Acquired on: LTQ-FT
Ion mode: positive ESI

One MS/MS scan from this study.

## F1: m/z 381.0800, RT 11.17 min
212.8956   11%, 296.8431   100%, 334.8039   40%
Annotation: Reads as inorganic or metal-containing ion. Confidence 0.65.
